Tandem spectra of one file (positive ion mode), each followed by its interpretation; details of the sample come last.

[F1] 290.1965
	55.0548, 8 C4H7+
	59.0497, 9 C3H7O+
	67.0546, 9 C5H7+
	69.0702, 8 C5H9+
	79.0544, 7 C6H7+
	95.0856, 43 C7H11+
	97.0649, 100 C6H9O+
	98.0683, 8
	99.0442, 51 C5H7O2+
	99.0806, 16 C6H11O+
	101.0599, 46 C5H9O2+
	109.0650, 9 C7H9O+
	109.1014, 20 C8H13+
	111.0806, 8 C7H11O+
	113.0599, 11 C6H9O2+
	115.0756, 9 C6H11O2+
	121.1014, 7 C9H13+
	123.0807, 38 C8H11O+
	137.0965, 19 C9H13O+
	149.0965, 9 C10H13O+
	157.0861, 9 C8H13O3+
	195.1026, 7 C11H15O3+ loss of C3H13NO2
C14H28NO5+; most likely C14H24O5 as [M+NH4]+. No structure assigned. This scan alone may not settle the call. Retention time: 3.1 min.

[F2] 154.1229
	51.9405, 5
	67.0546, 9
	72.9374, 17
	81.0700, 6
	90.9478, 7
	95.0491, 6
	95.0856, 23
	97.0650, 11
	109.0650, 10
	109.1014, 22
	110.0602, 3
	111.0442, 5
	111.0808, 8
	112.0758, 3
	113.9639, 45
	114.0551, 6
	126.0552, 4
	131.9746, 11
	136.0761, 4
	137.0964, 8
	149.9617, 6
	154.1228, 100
Best ion formula, uncertain: C9H16NO+. Retention time: 3.1 min.

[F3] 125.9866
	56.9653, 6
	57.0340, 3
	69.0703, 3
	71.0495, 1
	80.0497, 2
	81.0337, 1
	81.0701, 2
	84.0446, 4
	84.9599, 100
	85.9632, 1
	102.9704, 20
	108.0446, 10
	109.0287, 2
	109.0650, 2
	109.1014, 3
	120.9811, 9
Likely calcium adduct ion: CaC3H4NO2+. Retention time: 3.0 min.

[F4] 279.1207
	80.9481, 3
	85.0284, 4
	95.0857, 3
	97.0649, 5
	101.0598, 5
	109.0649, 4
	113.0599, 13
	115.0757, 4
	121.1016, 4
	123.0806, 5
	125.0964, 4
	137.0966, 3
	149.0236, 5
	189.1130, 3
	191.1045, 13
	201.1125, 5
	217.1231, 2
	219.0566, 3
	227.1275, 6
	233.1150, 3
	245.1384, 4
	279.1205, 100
Mass differences fit CH2O2 to 233.1150. By mass alone: 137.0966 C9H13O+, 125.0964 C8H13O+, 121.1016 C9H13+, 115.0757 C6H11O2+, 113.0599 C6H9O2+, 109.0649 C7H9O+, 95.0857 C7H11+, 85.0284 C4H5O2+. No formula scored well. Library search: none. Retention time: 2.9 min.

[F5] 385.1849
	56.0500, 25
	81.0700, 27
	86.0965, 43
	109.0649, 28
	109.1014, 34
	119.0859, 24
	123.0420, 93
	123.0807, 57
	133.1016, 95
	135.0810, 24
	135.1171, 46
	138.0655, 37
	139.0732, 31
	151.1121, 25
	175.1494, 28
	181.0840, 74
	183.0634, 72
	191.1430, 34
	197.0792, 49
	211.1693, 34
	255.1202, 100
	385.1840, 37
By mass alone: 151.1121 C10H15O+, 135.1171 C10H15+, 135.0810 C9H11O+, 133.1016 C10H13+, 123.0807 C8H11O+, 119.0859 C9H11+, 109.1014 C8H13+, 86.0965 C5H12N+, 81.0700 C6H9+, 56.0500 C3H6N+. Possible markers: 86.0965 (leucine or isoleucine immonium). No formula scored well. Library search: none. Retention time: 3.1 min.

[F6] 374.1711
	70.0655, 21 C4H8N+
	74.0967, 4
	84.0445, 4 C4H6NO+
	84.0810, 2
	86.0965, 6 C5H12N+
	97.0650, 5 C6H9O+
	107.0858, 3
	109.0650, 5 C7H9O+
	111.0807, 2
	113.0600, 4
	116.0708, 100 C5H10NO2+
	117.0740, 7
	120.0811, 18 C8H10N+
	123.0807, 6 C8H11O+
	153.0912, 2
	165.0916, 2
	169.0864, 5 C9H13O3+
	186.0915, 3
	215.1389, 2
	231.1131, 15 C13H15N2O2+
	232.1168, 3
	259.1077, 3
[M+H]+ of C19H23N3O5; a weak lead is O=C1CCC(C(=O)NC(Cc2ccccc2)C(=O)N2CCCC2C(=O)O)N1 or something close to it. Retention time: 2.8 min.
Chance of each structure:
0.32 O=C1CCC(C(=O)NC(Cc2ccccc2)C(=O)N2CCCC2C(=O)O)N1 as [M+H]+
0.04 Glu-Phe-Pro, NC(CCC(=O)O)C(=O)NC(Cc1ccccc1)C(=O)N1CCCC1C(=O)O as [M+H-H2O]+
0.64 something else

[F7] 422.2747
	55.0547, 11 C4H7+
	59.0497, 14 C3H7O+
	73.0651, 21 C4H9O+
	95.0855, 45 C7H11+
	97.0650, 100 C6H9O+
	99.0442, 18 C5H7O2+
	99.0806, 20 C6H11O+
	101.0599, 60 C5H9O2+
	109.0650, 24 C7H9O+
	109.1016, 26 C8H13+
	111.0807, 11 C7H11O+
	113.0600, 17 C6H9O2+
	115.0756, 68 C6H11O2+
	121.1015, 14 C9H13+
	123.0807, 77 C8H11O+
	125.0599, 12 C7H9O2+
	137.0966, 18 C9H13O+
	139.1124, 11 C9H15O+
	141.0914, 35 C8H13O2+
	155.1067, 29 C9H15O2+
	165.0911, 10 C10H13O2+
	169.0861, 29 C9H13O3+
C20H40NO8+; most likely C20H36O8 as [M+NH4]+. No structure assigned. Retention time: 3.0 min.

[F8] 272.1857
	74.0968, 20 C4H12N+
	95.0856, 29 C7H11+
	97.0649, 45 C6H9O+
	99.0442, 25 C5H7O2+
	101.0599, 55 C5H9O2+
	109.0650, 47 C7H9O+
	111.0443, 91 C6H7O2+
	111.0807, 84 C7H11O+
	113.0599, 76 C6H9O2+
	121.1015, 29 C9H13+
	123.0808, 40 C8H11O+
	167.1069, 45 C10H15O2+
	175.1120, 35 C12H15O+ loss of C2H11NO3
	191.1072, 22 C12H15O2+ loss of C2H11NO2
	193.1230, 67 C12H17O2+ loss of C2H9NO2
	209.1179, 42 C12H17O3+ loss of C2H9NO
	211.1334, 37 C12H19O3+ loss of C2H7NO
	221.1172, 61
	237.1122, 29
	239.1279, 100
	255.1234, 29
	257.1387, 28
Best ion formula, uncertain: C14H26NO4+. Another ion of the same compound would help confirm this. Retention time: 2.9 min.

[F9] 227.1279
	81.0700, 11 C6H9+
	90.9767, 27
	93.0699, 8 C7H9+
	95.0857, 10 C7H11+
	97.0649, 9 C6H9O+
	100.1121, 48
	107.0857, 16 C8H11+
	109.0650, 44 C7H9O+
	111.0443, 14 C6H7O2+
	113.0598, 13 C6H9O2+
	121.1014, 35 C9H13+
	123.0806, 100 C8H11O+
	135.0807, 18 C9H11O+ loss of C3H8O3
	145.1013, 11 C11H13+ loss of CH6O4
	149.0963, 32 C10H13O+ loss of C2H6O3
	163.1119, 17 C11H15O+ loss of CH2O2 + H2O
	169.0860, 60 C9H13O3+ loss of C3H6O
	170.0896, 8
	191.1069, 16 C12H15O2+ loss of 2 H2O
	209.1176, 8 C12H17O3+ loss of H2O
	209.1648, 14
	227.1281, 9 precursor
C12H19O4+; most likely C12H18O4 as [M+H]+. No structure assigned. Retention time: 3.1 min.

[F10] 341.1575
	74.0966, 4
	84.0809, 4
	86.0965, 4
	95.0469, 5 C4H8NaO+
	101.0598, 5 C5H9O2+
	109.0651, 4 C7H9O+
	116.0709, 4
	121.1016, 5 C9H13+
	123.0418, 12 C5H8NaO2+
	125.0210, 4 C4H6NaO3+
	138.0656, 4
	139.0729, 4 C6H12NaO2+
	155.1181, 7
	169.0862, 4 C9H13O3+
	181.0839, 12 C8H14NaO3+
	183.0633, 36 C7H12NaO4+
	183.1133, 8
	197.1154, 14 C9H18NaO3+
	209.0788, 65 C9H14NaO4+
	210.0822, 8
	253.1774, 7 C13H26NaO3+ loss of C2O4
	341.1575, 100 precursor
C15H26NaO7+; most likely C15H26O7 as [M+Na]+. No structure assigned. Retention time: 2.9 min.

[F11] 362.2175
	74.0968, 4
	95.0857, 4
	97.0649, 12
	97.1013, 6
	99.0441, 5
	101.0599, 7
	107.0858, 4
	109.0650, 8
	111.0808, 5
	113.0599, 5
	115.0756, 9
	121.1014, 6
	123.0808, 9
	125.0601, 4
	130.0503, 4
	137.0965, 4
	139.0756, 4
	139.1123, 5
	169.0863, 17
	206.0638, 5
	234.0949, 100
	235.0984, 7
The ion is C17H32NO7+. This scan alone may not settle the call. Retention time: 2.9 min.

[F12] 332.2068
	74.0967, 18 C4H12N+
	97.0649, 53 C6H9O+
	99.0441, 48 C5H7O2+
	101.0598, 59 C5H9O2+
	109.0650, 52 C7H9O+
	111.0442, 50 C6H7O2+
	111.0806, 31 C7H11O+
	113.0599, 30 C6H9O2+
	115.0755, 23 C6H11O2+
	121.1013, 16 C9H13+
	123.0806, 32 C8H11O+
	123.1172, 14 C9H15+
	167.1067, 42 C10H15O2+
	169.0861, 100 C9H13O3+
	191.1071, 26
	193.1225, 17
	209.1175, 31
	219.1013, 16 C13H15O3+
	227.1279, 16 C12H19O4+
	237.1127, 20 C13H17O4+ loss of C3H13NO2
	239.1279, 20 C13H19O4+ loss of C3H11NO2
	255.1225, 24 C13H19O5+ loss of C3H11NO
Best ion formula, uncertain: C16H30NO6+. Another ion of the same compound would help confirm this. Retention time: 3.1 min.

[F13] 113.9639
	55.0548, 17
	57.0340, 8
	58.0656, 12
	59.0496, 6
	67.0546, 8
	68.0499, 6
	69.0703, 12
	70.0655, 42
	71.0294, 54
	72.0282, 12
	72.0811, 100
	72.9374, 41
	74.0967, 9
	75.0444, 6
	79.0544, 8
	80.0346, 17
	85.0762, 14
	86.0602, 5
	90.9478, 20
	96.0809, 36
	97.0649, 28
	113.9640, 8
No formula scored well. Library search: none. Retention time: 3.0 min.

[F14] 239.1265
	73.0287, 20 C3H5O2+
	85.0285, 15 C4H5O2+
	89.0598, 62 C4H9O2+
	95.0856, 24 C7H11+
	97.0649, 41 C6H9O+
	107.0857, 16 C8H11+
	111.0443, 20 C6H7O2+
	113.0599, 21 C6H9O2+
	119.0858, 22 C9H11+
	121.1015, 48 C9H13+
	123.0443, 24 C7H7O2+
	123.0807, 100 C8H11O+
	133.0863, 37 C6H13O3+
	137.0966, 18 C9H13O+
	139.0757, 16 C8H11O2+
	159.1169, 17
	163.1118, 19 C11H15O+ loss of H5NaO3
	165.0887, 64 C8H14NaO2+ loss of C3H6O2
	179.1070, 18 C11H15O2+ loss of H5NaO2
	181.0863, 26
	183.1021, 24 C10H15O3+ loss of CH5NaO
	239.1262, 30 precursor
C11H20NaO4+; most likely C11H20O4 as [M+Na]+. No structure assigned. This scan alone may not settle the call. Retention time: 3.1 min.

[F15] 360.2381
	74.0967, 19
	84.0810, 7
	91.8903, 7
	95.0857, 7 C7H11+
	97.0650, 20 C6H9O+
	99.0443, 7 C5H7O2+
	101.0600, 7 C5H9O2+
	109.0651, 14 C7H9O+
	111.0807, 8 C7H11O+
	113.0600, 7 C6H9O2+
	115.0757, 8 C6H11O2+
	120.0810, 16
	121.1015, 8 C9H13+
	123.0808, 11 C8H11O+
	127.0871, 8
	139.0758, 9 C8H11O2+
	151.0757, 9 C9H11O2+
	169.0862, 26 C9H13O3+
	181.0863, 100 C10H13O3+
	182.0898, 9
	197.0927, 8
	360.2380, 7 precursor
Best ion formula, uncertain: C18H34NO6+. Retention time: 3.0 min.

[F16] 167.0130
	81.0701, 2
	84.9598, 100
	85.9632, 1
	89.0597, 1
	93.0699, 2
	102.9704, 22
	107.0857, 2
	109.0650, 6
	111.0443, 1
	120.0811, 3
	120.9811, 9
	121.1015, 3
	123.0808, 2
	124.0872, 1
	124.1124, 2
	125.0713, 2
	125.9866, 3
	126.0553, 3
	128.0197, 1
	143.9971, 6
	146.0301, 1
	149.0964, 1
Likely inorganic or metal-containing ion. Retention time: 3.0 min.

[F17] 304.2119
	81.0701, 14 C6H9+
	90.9768, 17
	95.0856, 19 C7H11+
	97.0649, 33 C6H9O+
	99.0441, 24 C5H7O2+
	101.0598, 18 C5H9O2+
	107.0857, 20 C8H11+
	109.0651, 45 C7H9O+
	111.0444, 20 C6H7O2+
	111.0807, 30 C7H11O+
	113.0600, 25 C6H9O2+
	115.0754, 26 C6H11O2+
	121.1014, 23 C9H13+
	123.0806, 40 C8H11O+
	125.0602, 14 C7H9O2+
	125.0964, 36 C8H13O+
	127.0757, 20 C7H11O2+
	163.1119, 14 C11H15O+
	167.1068, 14 C10H15O2+
	169.0861, 100
	227.1281, 19 C12H19O4+ loss of C3H11NO
	269.1751, 15 C15H25O4+ loss of H2O + NH3
Best ion formula, uncertain: C15H30NO5+. Another ion of the same compound would help confirm this. Retention time: 3.1 min.

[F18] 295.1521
	59.0497, 7 C3H7O+
	90.9767, 13
	97.0650, 14 C6H9O+
	99.0442, 15 C5H7O2+
	101.0598, 10 C5H9O2+
	109.0650, 9 C7H9O+
	111.0442, 17 C6H7O2+
	113.0598, 9 C6H9O2+
	119.0857, 7 C9H11+
	123.0419, 95 C5H8NaO2+
	123.0807, 23 C8H11O+
	125.0213, 9 C4H6NaO3+
	137.0581, 10 C6H10NaO2+
	139.0760, 11 C8H11O2+
	158.9639, 11
	181.0840, 73 C8H14NaO3+
	191.1054, 8 C10H16NaO2+
	219.1014, 7
	237.1102, 16 C11H18NaO4+ loss of C3H6O
	261.1118, 7
	279.1227, 11
	295.1518, 100 precursor
C14H24NaO5+; most likely C14H24O5 as [M+Na]+. No structure assigned. Retention time: 3.1 min.

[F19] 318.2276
	55.0548, 14 C4H7+
	95.0856, 42 C7H11+
	97.0649, 100 C6H9O+
	99.0442, 66 C5H7O2+
	101.0599, 43 C5H9O2+
	109.0650, 31 C7H9O+
	109.1014, 16 C8H13+
	111.0444, 28 C6H7O2+
	111.0806, 20 C7H11O+
	113.0598, 51 C6H9O2+
	115.0756, 42 C6H11O2+
	121.1015, 24 C9H13+
	123.0806, 53 C8H11O+
	125.0601, 39 C7H9O2+
	127.0756, 15 C7H11O2+
	137.0966, 23 C9H13O+
	143.0707, 14 C7H11O3+
	155.0705, 14 C8H11O3+
	157.0861, 16 C8H13O3+
	169.0862, 27 C9H13O3+
	183.1020, 42
	241.1432, 30 C13H21O4+ loss of C3H11NO
Best ion formula, uncertain: C16H32NO5+. Retention time: 3.1 min.

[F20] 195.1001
	89.0598, 100 C4H9O2+
	93.0699, 21 C7H9+
	95.0856, 24 C7H11+
	107.0857, 29 C8H11+ loss of CH5NaO3
	109.1015, 15 C8H13+ loss of CH3NaO3
	121.1015, 22 C9H13+ loss of H3NaO3
	123.0806, 24 C8H11O+ loss of CH5NaO2
	126.9722, 25
	131.9512, 16
	133.0861, 23 C6H13O3+ loss of C3H3Na
	135.0444, 21
	135.0807, 16 C9H11O+ loss of H5NaO2
	135.1172, 90
	136.1207, 16
	137.0601, 16
	137.0965, 26 C9H13O+ loss of H3NaO2
	149.0964, 20
	149.9618, 23
	172.9778, 29
	177.0549, 21
	177.1641, 31
	195.1001, 59 precursor
Best ion formula, uncertain: C9H16NaO3+. The call may need more than this one scan. Retention time: 3.0 min.

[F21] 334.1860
	81.0701, 11 C6H9+
	85.0285, 15 C4H5O2+
	97.0649, 51 C6H9O+
	99.0441, 33 C5H7O2+
	99.0805, 12 C6H11O+
	101.0599, 41 C5H9O2+
	109.0650, 16 C7H9O+
	111.0442, 15 C6H7O2+
	111.0807, 48 C7H11O+
	113.0599, 54 C6H9O2+
	115.0755, 36 C6H11O2+
	123.0807, 19 C8H11O+
	125.0601, 11 C7H9O2+
	131.0707, 13 C6H11O3+
	139.0758, 13 C8H11O2+
	169.0862, 13 C9H13O3+
	193.1229, 26 C12H17O2+
	211.1333, 13 C12H19O3+
	221.1175, 13 C13H17O3+
	239.1276, 19 C13H19O4+ loss of C2H9NO3
	255.0652, 100
	256.0688, 11
C15H28NO7+; most likely C15H24O7 as [M+NH4]+. No structure assigned. Retention time: 3.1 min.

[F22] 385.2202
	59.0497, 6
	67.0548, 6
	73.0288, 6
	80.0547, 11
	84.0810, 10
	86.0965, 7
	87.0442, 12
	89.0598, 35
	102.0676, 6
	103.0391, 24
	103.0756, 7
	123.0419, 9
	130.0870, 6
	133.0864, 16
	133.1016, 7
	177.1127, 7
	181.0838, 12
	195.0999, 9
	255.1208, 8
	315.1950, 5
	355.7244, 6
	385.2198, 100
By mass alone: 133.1016 C10H13+, 133.0864 C6H13O3+, 130.0870 C6H12NO2+, 103.0756 C5H11O2+, 103.0391 C4H7O3+, 89.0598 C4H9O2+, 87.0442 C4H7O2+, 86.0965 C5H12N+, 84.0810 C5H10N+, 73.0288 C3H5O2+, 67.0548 C5H7+, 59.0497 C3H7O+. Possible markers: 133.0864 (polyethylene glycol unit), 89.0598 (polyethylene glycol unit), 86.0965 (leucine or isoleucine immonium). No formula scored well. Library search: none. Retention time: 3.0 min.

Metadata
Organism: Mus musculus
Mass spectrometer: Q Exactive
Sample metadata: treatment: mono-colonized with Bacteroides ovatus; material: feces
Title: Mono-Colonized GF Reporter Mice
